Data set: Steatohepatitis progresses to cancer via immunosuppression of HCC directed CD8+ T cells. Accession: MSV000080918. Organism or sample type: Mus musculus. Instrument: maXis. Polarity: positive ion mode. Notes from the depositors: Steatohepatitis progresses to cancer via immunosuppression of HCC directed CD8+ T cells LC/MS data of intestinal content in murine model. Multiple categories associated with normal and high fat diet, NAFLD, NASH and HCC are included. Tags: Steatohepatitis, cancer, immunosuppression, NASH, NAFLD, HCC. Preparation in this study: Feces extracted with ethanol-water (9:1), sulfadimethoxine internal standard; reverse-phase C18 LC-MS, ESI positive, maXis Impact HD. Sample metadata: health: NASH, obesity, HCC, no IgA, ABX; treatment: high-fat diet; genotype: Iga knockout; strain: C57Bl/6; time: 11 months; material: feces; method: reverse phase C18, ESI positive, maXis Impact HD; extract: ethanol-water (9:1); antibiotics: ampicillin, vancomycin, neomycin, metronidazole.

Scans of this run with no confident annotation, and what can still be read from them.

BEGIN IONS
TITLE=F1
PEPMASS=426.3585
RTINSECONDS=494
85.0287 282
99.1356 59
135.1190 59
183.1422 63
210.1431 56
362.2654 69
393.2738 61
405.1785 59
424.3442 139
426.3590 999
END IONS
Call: Ion formula probably C25H48NO4+.

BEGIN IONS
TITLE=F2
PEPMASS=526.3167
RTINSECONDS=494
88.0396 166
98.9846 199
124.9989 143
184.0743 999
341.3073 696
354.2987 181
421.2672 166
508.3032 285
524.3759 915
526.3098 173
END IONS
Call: Likely the lipid LPS 18:0 (C24H48NO9P, [M+H]+).
Peaks: 526.3098 C24H49NO9P+ precursor; 508.3032 C24H47NO8P+ (loss of H2O); 354.2987 C21H40NO3+; 341.3073 C21H41O3+; 124.9989 C2H6O4P+; 98.9846 H4O4P+; 88.0396 C3H6NO2+

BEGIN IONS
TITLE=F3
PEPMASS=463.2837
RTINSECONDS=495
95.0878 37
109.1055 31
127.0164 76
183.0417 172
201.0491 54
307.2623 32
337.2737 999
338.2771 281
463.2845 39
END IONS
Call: [M+H]+ of C23H43O7P; a weak lead is CCCCCC=CCC=CCCCCCCCC(=O)OCC(O)COP(=O)(O)OCC or something close to it.
Peaks: 463.2845 C23H44O7P+ precursor; 337.2737 C21H37O3+; 183.0417 C5H12O5P+
Possible structures for C23H43O7P [M+H]+ (probability): CCCCCC=CCC=CCCCCCCCC(=O)OCC(O)COP(=O)(O)OCC 41%; CCCCCC=CCC=CCCCCCCCC(=O)OC(CO)COP(=O)(O)OCC (in silico) 5%; something else 54%

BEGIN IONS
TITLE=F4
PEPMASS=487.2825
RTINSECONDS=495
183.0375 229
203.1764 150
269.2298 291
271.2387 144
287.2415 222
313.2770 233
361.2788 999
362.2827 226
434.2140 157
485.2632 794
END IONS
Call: Ion formula probably C25H44O7P+. A better scan would help confirm this.

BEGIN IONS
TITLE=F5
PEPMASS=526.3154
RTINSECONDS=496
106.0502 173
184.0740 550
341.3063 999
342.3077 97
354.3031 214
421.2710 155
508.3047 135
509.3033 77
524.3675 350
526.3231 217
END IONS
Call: Likely the lipid LPS 18:0 (C24H48NO9P, [M+H]+).
Peaks: 508.3047 C24H47NO8P+ (loss of H2O); 421.2710 C21H42O6P+; 354.3031 C21H40NO3+; 341.3063 C21H41O3+; 106.0502 C3H8NO3+

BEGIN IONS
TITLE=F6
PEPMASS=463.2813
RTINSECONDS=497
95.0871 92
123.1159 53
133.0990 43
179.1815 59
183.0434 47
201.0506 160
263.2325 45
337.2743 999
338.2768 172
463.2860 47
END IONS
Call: [M+H]+ of C23H43O7P; probably CCCCCC=CCC=CCCCCCCCC(=O)OCC(O)COP(=O)(O)OCC or a near isomer. Likely class: Glycerophospholipids.
Peaks: 337.2743 C21H37O3+; 201.0506 C5H14O6P+; 123.1159 C9H15+; 95.0871 C7H11+
Possible structures for C23H43O7P [M+H]+ (probability): CCCCCC=CCC=CCCCCCCCC(=O)OCC(O)COP(=O)(O)OCC 72%; something else 28%

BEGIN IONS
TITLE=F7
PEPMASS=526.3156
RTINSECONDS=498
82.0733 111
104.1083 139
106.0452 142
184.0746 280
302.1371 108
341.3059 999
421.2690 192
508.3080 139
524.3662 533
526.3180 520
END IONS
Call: Likely the lipid LPS 18:0 (C24H48NO9P, [M+H]+).
Peaks: 526.3180 C24H49NO9P+ precursor; 508.3080 C24H47NO8P+ (loss of H2O); 421.2690 C21H42O6P+; 341.3059 C21H41O3+; 302.1371 C10H25NO7P+; 104.1083 C5H14NO+

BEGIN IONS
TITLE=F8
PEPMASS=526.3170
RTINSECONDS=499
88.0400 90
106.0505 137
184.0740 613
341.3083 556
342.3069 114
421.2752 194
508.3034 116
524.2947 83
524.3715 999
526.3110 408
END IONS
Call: The ion is C24H49NO9P+. Likely class: Glycerophospholipids.
Peaks: 526.3110 C24H49NO9P+ precursor; 508.3034 C24H47NO8P+ (loss of H2O); 341.3083 C21H41O3+; 106.0505 C3H8NO3+; 88.0400 C3H6NO2+

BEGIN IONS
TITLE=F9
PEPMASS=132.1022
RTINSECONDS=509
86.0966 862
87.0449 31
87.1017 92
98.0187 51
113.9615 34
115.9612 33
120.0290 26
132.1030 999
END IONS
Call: [M+H]+ of C6H13NO2; a weak lead is Leucine, CC(C)CC(N)C(=O)O or something close to it. Likely class: Carboxylic acids and derivatives.
Peaks: 132.1030 C6H14NO2+ precursor; 86.0966 C5H12N+ (loss of CH2O2)
Possible structures for C6H13NO2 [M+H]+ (probability): Leucine, CC(C)CC(N)C(=O)O 60%; Isoleucine, CCC(C)C(N)C(=O)O 9%; something else 31%

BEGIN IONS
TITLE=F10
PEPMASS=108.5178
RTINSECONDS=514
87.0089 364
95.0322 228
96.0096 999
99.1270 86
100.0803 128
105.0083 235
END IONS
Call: No annotation.

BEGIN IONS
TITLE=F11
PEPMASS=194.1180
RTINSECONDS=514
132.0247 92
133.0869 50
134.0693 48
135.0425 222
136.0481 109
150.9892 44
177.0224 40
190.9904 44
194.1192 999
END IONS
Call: Ion C11H16NO2+, likely [M+H]+ of C11H15NO2; structure open.

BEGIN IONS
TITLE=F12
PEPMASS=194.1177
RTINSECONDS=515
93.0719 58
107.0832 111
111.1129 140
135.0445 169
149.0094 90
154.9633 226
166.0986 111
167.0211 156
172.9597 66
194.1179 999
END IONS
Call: Ion formula probably C11H16NO2+.

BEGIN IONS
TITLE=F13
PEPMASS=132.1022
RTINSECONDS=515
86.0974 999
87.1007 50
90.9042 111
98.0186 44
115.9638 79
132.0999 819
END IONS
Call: Neutral losses: CH2O2 to 86.0974. Small ions: 86.0974 C5H12N+. Candidate ion formulas, none certain: C6H14NO2+ (49% of fragment height).

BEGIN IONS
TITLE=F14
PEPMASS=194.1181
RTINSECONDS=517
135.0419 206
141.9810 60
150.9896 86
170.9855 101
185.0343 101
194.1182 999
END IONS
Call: The ion is C11H16NO2+. A better scan would help confirm this.

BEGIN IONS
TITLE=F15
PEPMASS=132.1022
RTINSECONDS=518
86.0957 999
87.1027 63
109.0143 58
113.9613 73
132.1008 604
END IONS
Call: [M+H]+ of C6H13NO2; a weak lead is Leucine, CC(C)CC(N)C(=O)O or something close to it. Likely class: Carboxylic acids and derivatives.
Peaks: 132.1008 C6H14NO2+ precursor; 86.0957 C5H12N+ (loss of CH2O2)
Possible structures for C6H13NO2 [M+H]+ (probability): Leucine, CC(C)CC(N)C(=O)O 61%; Isoleucine, CCC(C)C(N)C(=O)O 7%; something else 32%

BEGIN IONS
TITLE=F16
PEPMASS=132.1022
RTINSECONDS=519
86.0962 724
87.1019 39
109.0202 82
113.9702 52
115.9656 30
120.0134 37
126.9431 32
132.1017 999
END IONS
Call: [M+H]+ of C6H13NO2; a weak lead is Leucine, CC(C)CC(N)C(=O)O or something close to it. Likely class: Carboxylic acids and derivatives. A better scan would help confirm this.
Peaks: 132.1017 C6H14NO2+ precursor; 86.0962 C5H12N+ (loss of CH2O2)
Possible structures for C6H13NO2 [M+H]+ (probability): Leucine, CC(C)CC(N)C(=O)O 60%; Isoleucine, CCC(C)C(N)C(=O)O 5%; something else 35%

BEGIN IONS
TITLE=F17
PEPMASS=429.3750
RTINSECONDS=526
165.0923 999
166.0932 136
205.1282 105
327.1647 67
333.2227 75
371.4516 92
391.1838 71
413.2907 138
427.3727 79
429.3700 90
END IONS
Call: The ion is C29H49O2+. A better scan would help confirm this.
Peaks: 429.3700 C29H49O2+ precursor; 165.0923 C10H13O2+

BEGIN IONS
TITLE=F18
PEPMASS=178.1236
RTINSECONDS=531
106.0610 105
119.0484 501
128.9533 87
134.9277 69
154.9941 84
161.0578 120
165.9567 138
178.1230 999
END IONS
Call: The ion is C11H16NO+. A better scan would help confirm this.

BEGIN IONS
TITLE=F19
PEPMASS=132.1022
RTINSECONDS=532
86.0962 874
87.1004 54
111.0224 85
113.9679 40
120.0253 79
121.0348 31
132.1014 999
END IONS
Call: [M+H]+ of C6H13NO2; a weak lead is Leucine, CC(C)CC(N)C(=O)O or something close to it. Likely class: Carboxylic acids and derivatives. A better scan would help confirm this.
Peaks: 132.1014 C6H14NO2+ precursor; 86.0962 C5H12N+ (loss of CH2O2)
Possible structures for C6H13NO2 [M+H]+ (probability): Leucine, CC(C)CC(N)C(=O)O 59%; Isoleucine, CCC(C)C(N)C(=O)O 5%; something else 36%

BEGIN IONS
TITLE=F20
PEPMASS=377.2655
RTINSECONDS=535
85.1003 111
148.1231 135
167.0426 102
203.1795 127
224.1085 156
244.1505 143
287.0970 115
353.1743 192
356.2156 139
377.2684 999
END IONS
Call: The ion is C21H38NaO4+. Another ion of the same compound would help confirm this.

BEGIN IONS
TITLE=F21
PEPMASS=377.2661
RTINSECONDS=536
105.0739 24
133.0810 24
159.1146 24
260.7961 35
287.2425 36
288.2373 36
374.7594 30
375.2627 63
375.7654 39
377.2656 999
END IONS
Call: Ion formula probably C21H38NaO4+. A better scan would help confirm this.

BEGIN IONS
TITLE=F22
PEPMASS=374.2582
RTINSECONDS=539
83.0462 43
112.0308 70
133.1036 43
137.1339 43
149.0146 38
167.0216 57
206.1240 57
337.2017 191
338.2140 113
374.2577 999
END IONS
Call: Small ions: 137.1339 C10H17+.

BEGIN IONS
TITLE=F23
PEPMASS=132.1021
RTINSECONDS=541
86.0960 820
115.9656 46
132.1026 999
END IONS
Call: [M+H]+ of C6H13NO2; a weak lead is Leucine, CC(C)CC(N)C(=O)O or something close to it. Likely class: Carboxylic acids and derivatives.
Peaks: 132.1026 C6H14NO2+ precursor; 86.0960 C5H12N+ (loss of CH2O2)
Possible structures for C6H13NO2 [M+H]+ (probability): Leucine, CC(C)CC(N)C(=O)O 65%; Isoleucine, CCC(C)C(N)C(=O)O 5%; something else 30%

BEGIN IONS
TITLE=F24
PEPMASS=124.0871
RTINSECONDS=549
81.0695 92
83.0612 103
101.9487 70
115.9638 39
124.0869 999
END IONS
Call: The ion is C6H10N3+.

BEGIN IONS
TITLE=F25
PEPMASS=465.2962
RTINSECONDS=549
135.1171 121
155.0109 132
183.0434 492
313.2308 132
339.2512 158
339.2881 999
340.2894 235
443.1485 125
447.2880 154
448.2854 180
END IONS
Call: Ion formula probably C23H46O7P+. A better scan would help confirm this.
Peaks: 447.2880 C23H44O6P+ (loss of H2O); 339.2881 C21H39O3+; 339.2512 C20H35O4+; 155.0109 C3H8O5P+; 135.1171 C10H15+
Possible structures for C23H45O7P [M+H]+ (probability): CCCCCCCCC=CCCCCCCCC(=O)OCC(O)COP(=O)(O)OCC 24%; CCCCCCCCC=CCCCCCCCC(=O)OCC(O)COP(=O)(OC)OC 17%; something else 59%

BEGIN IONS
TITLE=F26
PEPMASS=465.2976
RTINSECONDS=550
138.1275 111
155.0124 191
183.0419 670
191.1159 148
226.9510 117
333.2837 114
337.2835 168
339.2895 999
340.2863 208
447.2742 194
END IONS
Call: Ion formula probably C23H46O7P+. A better scan would help confirm this.
Peaks: 339.2895 C21H39O3+; 337.2835 C18H42O3P+
Possible structures for C23H45O7P [M+H]+ (probability): CCCCCCCCC=CCCCCCCCC(=O)OCC(O)COP(=O)(O)OCC 31%; CCCCCCCCC=CCCCCCCCC(=O)OCC(O)COP(=O)(OC)OC 26%; something else 43%

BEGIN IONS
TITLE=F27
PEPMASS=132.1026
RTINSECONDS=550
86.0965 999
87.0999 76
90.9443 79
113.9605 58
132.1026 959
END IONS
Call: [M+H]+ of C6H13NO2; a weak lead is Leucine, CC(C)CC(N)C(=O)O or something close to it. Likely class: Carboxylic acids and derivatives.
Peaks: 132.1026 C6H14NO2+ precursor; 86.0965 C5H12N+ (loss of CH2O2)
Possible structures for C6H13NO2 [M+H]+ (probability): Leucine, CC(C)CC(N)C(=O)O 61%; Isoleucine, CCC(C)C(N)C(=O)O 7%; something else 32%

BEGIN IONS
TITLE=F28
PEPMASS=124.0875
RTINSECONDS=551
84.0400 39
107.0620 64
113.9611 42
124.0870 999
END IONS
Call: Ion formula probably C6H10N3+.

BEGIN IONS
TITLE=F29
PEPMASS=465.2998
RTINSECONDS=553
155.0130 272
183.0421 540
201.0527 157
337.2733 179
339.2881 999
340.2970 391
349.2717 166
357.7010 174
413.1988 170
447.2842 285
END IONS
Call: Ion formula probably C23H46O7P+. A better scan would help confirm this.
Peaks: 447.2842 C23H44O6P+ (loss of H2O); 349.2717 C22H37O3+; 339.2881 C21H39O3+; 337.2733 C21H37O3+
Possible structures for C23H45O7P [M+H]+ (probability): CCCCCCCCC=CCCCCCCCC(=O)OCC(O)COP(=O)(O)OCC 27%; CCCCCCCCC=CCCCCCCCC(=O)OCC(O)COP(=O)(OC)OC 23%; something else 50%

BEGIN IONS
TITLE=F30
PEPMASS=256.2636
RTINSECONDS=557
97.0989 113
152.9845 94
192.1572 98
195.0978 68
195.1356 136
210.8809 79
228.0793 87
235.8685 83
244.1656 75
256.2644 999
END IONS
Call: Ion formula probably C16H34NO+. A better scan would help confirm this.

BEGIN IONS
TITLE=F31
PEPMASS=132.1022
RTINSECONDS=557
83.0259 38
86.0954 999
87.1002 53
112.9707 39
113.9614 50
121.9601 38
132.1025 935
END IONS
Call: [M+H]+ of C6H13NO2; a weak lead is Leucine, CC(C)CC(N)C(=O)O or something close to it.
Peaks: 132.1025 C6H14NO2+ precursor; 86.0954 C5H12N+ (loss of CH2O2)
Possible structures for C6H13NO2 [M+H]+ (probability): Leucine, CC(C)CC(N)C(=O)O 61%; Isoleucine, CCC(C)C(N)C(=O)O 7%; something else 32%

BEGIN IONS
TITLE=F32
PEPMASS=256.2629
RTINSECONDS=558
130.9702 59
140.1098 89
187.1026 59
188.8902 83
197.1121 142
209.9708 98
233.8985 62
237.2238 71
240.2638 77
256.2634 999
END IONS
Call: Ion formula probably C16H34NO+. A better scan would help confirm this.

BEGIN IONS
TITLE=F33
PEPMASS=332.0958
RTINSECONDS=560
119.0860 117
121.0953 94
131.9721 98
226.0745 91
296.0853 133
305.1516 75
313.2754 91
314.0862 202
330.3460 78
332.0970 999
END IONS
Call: The ion is C11H19NNaO9+. Another ion of the same compound would help confirm this.

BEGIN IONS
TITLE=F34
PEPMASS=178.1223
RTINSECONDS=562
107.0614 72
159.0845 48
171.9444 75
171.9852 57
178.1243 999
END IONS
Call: Ion formula probably C11H16NO+.
